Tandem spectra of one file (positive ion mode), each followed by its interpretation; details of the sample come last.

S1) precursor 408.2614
120.081 304 C8H10N+
234.124 979 C12H16N3O2+ (C8H18N2O2 lost)
249.171 999 C13H21N4O+ (C7H13NO3 lost)
277.166 434 C14H21N4O2+ (C6H13NO2 lost)
292.129 559 C14H18N3O4+ (C6H16N2 lost)
295.177 379 C14H23N4O3+ (C6H11NO lost)
320.125 592
323.197 409 C17H27N2O4+ (C3H7N3 lost)
372.166 260
373.169 236
Call: Likely formula C20H33N5O4 ([M+H]+, ion C20H34N5O4+). A better scan would help confirm this. Confidence 0.79. Observed at 171 s.

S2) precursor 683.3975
116.071 115 C5H10NO2+
118.086 696 C5H12NO2+
183.149 707 C10H19N2O+
187.108 191 C8H15N2O3+
197.128 246 C10H17N2O2+
211.144 999 C11H19N2O2+
212.148 84
221.092 123 C11H13N2O3+
334.177 93 C17H24N3O4+
342.239 477 C17H32N3O4+
Call: Likely formula C16H27N3O5 ([2M+H]+, ion C32H55N6O10+). This ion alone may not settle the call. Confidence 0.78. Observed at 161 s.

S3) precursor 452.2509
110.071 108 C5H8N3+
234.124 999 C12H16N3O2+
235.128 69
249.171 906 C13H21N4O+
250.175 68
269.161 61 C12H21N4O3+ (C9H13NO3 lost)
277.166 389 C14H21N4O2+ (C7H13NO4 lost)
295.177 368 C14H23N4O3+ (C7H11NO3 lost)
347.208 66 C18H27N4O3+ (C3H7NO3 lost)
408.261 132 C20H34N5O4+ (CO2 lost)
Call: Best ion formula, uncertain: C21H34N5O6+. Confidence 0.60. Observed at 170 s.

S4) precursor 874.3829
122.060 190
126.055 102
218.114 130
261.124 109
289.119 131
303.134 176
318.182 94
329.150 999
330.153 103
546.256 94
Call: By mass alone: 126.055 C6H8NO2+, 122.060 C7H8NO+. Observed at 169 s.

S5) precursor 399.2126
120.081 311 C8H10N+
216.102 115 C13H14NO2+ (C6H17NO5 lost)
222.113 45 C12H16NO3+ (C7H15NO4 lost)
234.113 108 C13H16NO3+ (C6H15NO4 lost)
244.097 76
262.108 66
318.134 39
336.145 999 C17H22NO6+ (C2H9NO lost)
337.148 115
353.171 52 C17H25N2O6+ (C2H6O lost)
Call: Best ion formula, uncertain: C19H31N2O7+. Confidence 0.55. Observed at 188 s.

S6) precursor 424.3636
123.042 21
123.081 25
133.086 990
134.089 32
151.097 81 C6H15O4+
177.112 166
195.123 78 C8H19O5+
239.149 999 C10H23O6+ (C12H27N lost)
240.152 58
Call: [M+NH4]+ of C22H46O6; probably Laureth-5, CCCCCCCCCCCCOCCOCCOCCOCCOCCO or a near isomer. Class: Organooxygen compounds. Confidence 0.79. Observed at 468 s.
Structure candidates for C22H46O6 [M+NH4]+, most likely first: Laureth-5, CCCCCCCCCCCCOCCOCCOCCOCCOCCO (0.44); CCCCCCCCCCC(C)OCCOCCOCCOCCOCCO (0.17); CCCCCCCCCC(CC)OCCOCCOCCOCCOCCO (0.04); CCCCCCCC(CCCC)OCCOCCOCCOCCOCCO (0.03); not listed (0.32)

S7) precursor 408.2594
101.060 774 C5H9O2+
109.065 448 C7H9O+
111.081 402 C7H11O+
113.060 999 C6H9O2+
115.076 677 C6H11O2+
123.081 515 C8H11O+
125.060 276 C7H9O2+
131.070 377 C6H11O3+
137.096 260 C9H13O+
169.086 256 C9H13O3+
Call: Likely formula C19H34O8 ([M+NH4]+, ion C19H38NO8+). Confidence 0.76. Observed at 291 s.

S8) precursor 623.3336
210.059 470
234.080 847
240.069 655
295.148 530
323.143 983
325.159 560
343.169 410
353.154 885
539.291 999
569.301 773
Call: Neutral losses: 3 H2O to 569.301. Observed at 180 s.

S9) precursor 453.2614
109.101 54 C8H13+
113.060 30
123.081 55 C8H11O+
123.117 30
137.000 37
155.011 335 C3H8O5P+
299.258 999 C18H35O3+ (C3H7O5P lost)
300.262 150
313.274 139 C19H37O3+ (C2H5O5P lost)
435.252 64 C21H40O7P+ (H2O lost)
Call: Likely the lipid LPG 15:0 (C21H43O9P, [M+H-H2O]+). Confidence 0.71. Observed at 435 s.

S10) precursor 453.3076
167.154 295 C10H19N2+
195.149 321 C11H19N2O+
196.153 23
211.181 23
223.144 999 C12H19N2O2+
224.148 79
239.176 32
336.229 111 C18H30N3O3+ (C5H11NO2 lost)
Call: Likely formula C23H40N4O5 ([M+H]+, ion C23H41N4O5+). Confidence 0.73. Observed at 198 s.

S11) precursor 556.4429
123.081 29
131.070 28
133.086 999 C6H13O3+
134.089 45
177.112 326 C8H17O4+
221.138 39
239.149 26
283.175 42 C12H27O7+
327.202 45 C14H31O8+
371.228 196 C16H35O9+ (C12H27N lost)
Call: Tentatively Octaethylene glycol monododecyl ether, CCCCCCCCCCCCOCCOCCOCCOCCOCCOCCOCCOCCO or a related isomer (C28H58O9, [M+NH4]+). Confidence 0.68. Observed at 466 s.
Structure candidates for C28H58O9 [M+NH4]+, most likely first: Octaethylene glycol monododecyl ether, CCCCCCCCCCCCOCCOCCOCCOCCOCCOCCOCCOCCO (0.68); not listed (0.32)

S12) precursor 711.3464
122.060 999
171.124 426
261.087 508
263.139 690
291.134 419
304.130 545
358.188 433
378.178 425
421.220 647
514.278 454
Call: By mass alone: 171.124 C7H15N4O+, 122.060 C7H8NO+. Candidate ion formulas, none certain: C34H47N8O9+ 0.11. Observed at 190 s.

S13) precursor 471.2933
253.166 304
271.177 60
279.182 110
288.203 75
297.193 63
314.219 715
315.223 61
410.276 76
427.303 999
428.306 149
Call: Neutral losses: CO2 to 427.303. Observed at 169 s.

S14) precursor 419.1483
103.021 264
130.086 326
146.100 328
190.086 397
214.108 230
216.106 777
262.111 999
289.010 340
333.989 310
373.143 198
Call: Neutral losses: CH2O2 to 373.143. Candidate ion formulas, none certain: C17H27N2O8S+ 0.75. If right, neutral C17H26N2O8S, [M+H]+. Assuming C17H27N2O8S+: fragments: 373.143 C16H25N2O6S+, 262.111 C11H20NO4S+, 216.106 C10H18NO2S+, 214.108 C10H16NO4+, 190.086 C11H12NO2+, 146.100 C7H16NS+, 130.086 C6H12NO2+, 103.021 C4H7OS+. Observed at 207 s.

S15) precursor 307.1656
114.091 629 C6H12NO+ (C10H11NO3 lost)
115.095 21
120.081 909 C8H10N+ (C8H13NO4 lost)
121.084 51
131.049 20
142.086 160 C7H12NO2+ (C9H11NO2 lost)
149.060 26
166.086 999 C9H12NO2+ (C7H11NO2 lost)
167.090 61
Call: Tentatively Acetyl-valyl-phenylalanine, CC(=O)NC(C(=O)NC(Cc1ccccc1)C(=O)O)C(C)C or a related isomer (C16H22N2O4, [M+H]+). Confidence 0.53. Observed at 226 s.
Structure candidates for C16H22N2O4 [M+H]+, most likely first: Acetyl-valyl-phenylalanine, CC(=O)NC(C(=O)NC(Cc1ccccc1)C(=O)O)C(C)C (0.53); not listed (0.47)

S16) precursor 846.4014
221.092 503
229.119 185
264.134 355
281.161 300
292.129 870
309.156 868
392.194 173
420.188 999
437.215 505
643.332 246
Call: Unassigned. Observed at 166 s.

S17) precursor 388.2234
120.081 377 C8H10N+
132.081 371 C9H10N+
188.071 72 C11H10NO2+
201.139 999 C13H17N2+ (C8H13NO4 lost)
202.142 68
229.134 463 C14H17N2O+ (C7H13NO3 lost)
257.129 596 C15H17N2O2+ (C6H13NO2 lost)
291.171 600 C16H23N2O3+ (C5H7NO lost)
343.130 64
388.224 201 C21H30N3O4+ (precursor)
Call: Likely formula C21H29N3O4 ([M+H]+, ion C21H30N3O4+). Class: Carboxylic acids and derivatives. Confidence 0.87. Observed at 200 s.

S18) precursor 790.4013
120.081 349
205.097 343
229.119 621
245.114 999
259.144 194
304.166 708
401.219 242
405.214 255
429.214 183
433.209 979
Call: By mass alone: 120.081 C8H10N+. Observed at 195 s.

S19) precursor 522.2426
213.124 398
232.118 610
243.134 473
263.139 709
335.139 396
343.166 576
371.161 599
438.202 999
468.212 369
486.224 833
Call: Neutral losses: 3 H2O to 468.212. Observed at 165 s.

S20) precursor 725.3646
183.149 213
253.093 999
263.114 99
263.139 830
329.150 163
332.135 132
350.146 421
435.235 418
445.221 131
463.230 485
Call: No annotation. Observed at 172 s.

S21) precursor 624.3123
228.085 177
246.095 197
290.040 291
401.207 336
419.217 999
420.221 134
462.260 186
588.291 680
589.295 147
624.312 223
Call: Neutral losses: 2 H2O to 588.291, C6H10O5 to 462.260. Observed at 405 s.

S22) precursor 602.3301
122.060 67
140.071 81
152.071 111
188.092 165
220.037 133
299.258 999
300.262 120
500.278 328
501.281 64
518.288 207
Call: By mass alone: 152.071 C8H10NO2+, 140.071 C7H10NO2+, 122.060 C7H8NO+. Candidate ion formulas, none certain: C26H53NO12P+ 0.41; C31H49NNaO9+ 0.20. Observed at 405 s.

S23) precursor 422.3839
115.076 48 C6H11O2+
123.042 41
123.081 55 C8H11O+
133.086 473
151.096 62 C6H15O4+
177.113 91
195.123 999 C8H19O5+
196.126 59
239.149 75
422.380 139 C23H52NO5+ (precursor)
Call: Likely formula C23H48O5 ([M+NH4]+, ion C23H52NO5+). Confidence 0.84. Observed at 483 s.
Structure candidates for C23H48O5 [M+NH4]+, most likely first: 2-[2-[2-(2-pentadecoxyethoxy)ethoxy]ethoxy]ethanol, CCCCCCCCCCCCCCCOCCOCCOCCOCCO (0.48); not listed (0.52)

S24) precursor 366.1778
111.044 141 C6H7O2+
136.062 999 C5H6N5+
137.065 32
173.129 21
302.160 24
366.178 156 C16H24N5O5+ (precursor)
Call: Likely formula C16H23N5O5 ([M+H]+, ion C16H24N5O5+). Confidence 0.86. Observed at 178 s.

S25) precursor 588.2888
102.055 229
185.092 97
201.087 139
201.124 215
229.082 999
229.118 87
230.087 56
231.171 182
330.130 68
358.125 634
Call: By mass alone: 102.055 C4H8NO2+. Observed at 176 s.

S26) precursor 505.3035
120.081 28
136.076 28
185.165 202 C10H21N2O+
213.160 200 C11H21N2O2+
229.155 176 C11H21N2O3+
293.150 879 C15H21N2O4+
294.153 87
324.229 999 C17H30N3O3+ (C9H11NO3 lost)
325.232 105
461.287 30
Call: Tentatively Neuromedin N (1-4), CCC(C)C(N)C(=O)N1CCCC1C(=O)NC(Cc1ccc(O)cc1)C(=O)NC(C(=O)O)C(C)CC or a related isomer (C26H40N4O6, [M+H]+). A better scan would help confirm this. Confidence 0.51. Observed at 186 s.

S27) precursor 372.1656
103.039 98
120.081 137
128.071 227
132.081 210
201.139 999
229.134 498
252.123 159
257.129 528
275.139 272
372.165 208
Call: The ion is C17H26NO8+. A better scan would help confirm this. Much of the strong signal is not assigned to this ion. Observed at 171 s.

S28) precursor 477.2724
157.134 159 C8H17N2O+
185.129 122 C9H17N2O2+
215.139 51 C10H19N2O3+
247.112 38
263.139 434 C14H19N2O3+
264.143 38
293.150 580 C15H21N2O4+ (C9H16N2O2 lost)
294.153 49
296.197 999 C15H26N3O3+ (C9H11NO3 lost)
297.201 72
Call: Best ion formula, uncertain: C24H37N4O6+. A better scan would help confirm this. Confidence 0.69. Observed at 174 s.

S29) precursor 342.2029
118.086 999 C5H12NO2+
129.066 167 C5H9N2O2+
132.102 390 C6H14NO2+
183.113 292 C9H15N2O2+ (C7H13NO3 lost)
183.149 674 C10H19N2O+ (C6H9NO4 lost)
197.129 969 C10H17N2O2+ (C6H11NO3 lost)
198.132 62
211.144 222 C11H19N2O2+ (C5H9NO3 lost)
225.124 61 C11H17N2O3+ (C5H11NO2 lost)
245.186 63 C12H25N2O3+ (C4H3NO2 lost)
Call: Likely formula C16H27N3O5 ([M+H]+, ion C16H28N3O5+). Confidence 0.81. Observed at 164 s.

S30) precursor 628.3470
122.060 75 C7H8NO+
140.071 127 C7H10NO2+
152.071 135 C8H10NO2+
188.092 184 C8H14NO4+
220.037 128 C7H11NO5P+
325.274 999 C20H37O3+
326.277 144
526.293 359 C27H45NO7P+ (CH10O5 lost)
527.296 85
544.304 223 C27H47NO8P+ (CH8O4 lost)
Call: Likely formula C28H54NO12P ([M+H]+, ion C28H55NO12P+). Class: Glycerophospholipids. Confidence 0.85. Observed at 415 s.

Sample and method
Sample origin: Tumebacillus sp. BK434
MS platform: Q Exactive
Preparation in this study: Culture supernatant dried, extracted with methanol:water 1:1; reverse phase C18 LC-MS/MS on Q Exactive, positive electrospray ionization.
This injection: material: culture supernatant; method: C18 reverse phase, positive mode, Q Exactive; medium: R2A; extract: methanol-water (1:1); strain: Tumebacillus sp. BK434
Title: Populus trees 153 microbial isolates
Tags: Populus tree, Plant-microbiome
